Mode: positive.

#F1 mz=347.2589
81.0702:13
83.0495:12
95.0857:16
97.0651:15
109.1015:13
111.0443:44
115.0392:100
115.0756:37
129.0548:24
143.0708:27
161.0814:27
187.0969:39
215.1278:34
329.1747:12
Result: Tentative composition C22H35O3+. (p = 0.59). Elutes at 8.6 min.
Peak assignments: 81.0702: C6H9+; 83.0495: C5H7O+; 95.0857: C7H11+; 97.0651: C6H9O+; 109.1015: C8H13+; 111.0443: C6H7O2+; 115.0392: C5H7O3+; 115.0756: C6H11O2+; 129.0548: C6H9O3+; 143.0708: C7H11O3+

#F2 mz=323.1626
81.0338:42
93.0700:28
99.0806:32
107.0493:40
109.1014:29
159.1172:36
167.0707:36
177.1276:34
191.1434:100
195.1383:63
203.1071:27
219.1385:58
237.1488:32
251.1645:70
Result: Fragments with one fitting formula: 167.0707 C9H11O3+, 159.1172 C12H15+, 109.1014 C8H13+, 107.0493 C7H7O+, 99.0806 C6H11O+, 93.0700 C7H9+, 81.0338 C5H5O+. Candidate ion formulas, none certain: C19H24NaO3+, score 0.11. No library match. Elutes at 8.6 min.

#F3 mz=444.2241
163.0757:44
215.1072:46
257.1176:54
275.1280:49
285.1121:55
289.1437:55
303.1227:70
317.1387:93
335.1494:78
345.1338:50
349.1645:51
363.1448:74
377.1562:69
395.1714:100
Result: Reads as calcium adduct ion (CaC18H39NO7Na+). (p = 0.56). Elutes at 8.7 min.

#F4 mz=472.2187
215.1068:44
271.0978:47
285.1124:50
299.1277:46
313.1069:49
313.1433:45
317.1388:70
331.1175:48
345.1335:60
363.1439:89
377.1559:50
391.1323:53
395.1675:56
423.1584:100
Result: Composition C22H34NO10+; not identified further. Elutes at 8.8 min.

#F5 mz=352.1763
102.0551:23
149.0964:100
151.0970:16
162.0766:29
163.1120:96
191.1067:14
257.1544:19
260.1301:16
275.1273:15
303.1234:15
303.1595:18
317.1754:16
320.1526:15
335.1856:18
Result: Tentative composition C18H26NO6+. (p = 0.54). Elutes at 8.8 min.
Peak assignments: 102.0551: C4H8NO2+; 149.0964: C10H13O+; 151.0970: C6H15O4+; 162.0766: C6H12NO4+; 163.1120: C11H15O+; 191.1067: C12H15O2+; 257.1544: C17H21O2+ loss of CH5NO4; 275.1273: C16H19O4+ loss of C2H7NO2; 303.1234: C17H19O5+ loss of CH7NO

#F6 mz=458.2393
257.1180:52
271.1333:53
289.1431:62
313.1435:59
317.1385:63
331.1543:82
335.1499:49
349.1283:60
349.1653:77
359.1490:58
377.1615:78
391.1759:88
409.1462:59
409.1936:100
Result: Reads as calcium adduct ion (CaC17H39N4O6Na+). (p = 0.77). Elutes at 8.9 min.

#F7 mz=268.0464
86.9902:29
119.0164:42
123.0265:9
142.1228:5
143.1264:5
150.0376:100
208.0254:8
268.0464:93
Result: Candidate ion formulas, none certain: C12H14NO2S2+, score 0.89. If right, neutral C12H13NO2S2, [M+H]+. Assuming C12H14NO2S2+: fragments: 208.0254 C10H10NS2+, 150.0376 C8H8NS+, 123.0265 C7H7S+, 119.0164 C4H7O2S+, 86.9902 C3H3OS+. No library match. Elutes at 8.9 min.

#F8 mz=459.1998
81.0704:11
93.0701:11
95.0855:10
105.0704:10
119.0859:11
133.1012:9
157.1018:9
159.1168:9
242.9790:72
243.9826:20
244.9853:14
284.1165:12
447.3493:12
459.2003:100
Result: Tentative composition C23H32NaO8+. Another ion of the same compound would help confirm this. Elutes at 9.2 min.

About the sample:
Source given for the study: environmental samples
Acquired on: Q Exactive
Preparation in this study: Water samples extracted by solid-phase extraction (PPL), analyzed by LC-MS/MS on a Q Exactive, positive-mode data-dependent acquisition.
Extract: solid-phase extraction (PPL)
Setting: coral reef, Moorea
Material: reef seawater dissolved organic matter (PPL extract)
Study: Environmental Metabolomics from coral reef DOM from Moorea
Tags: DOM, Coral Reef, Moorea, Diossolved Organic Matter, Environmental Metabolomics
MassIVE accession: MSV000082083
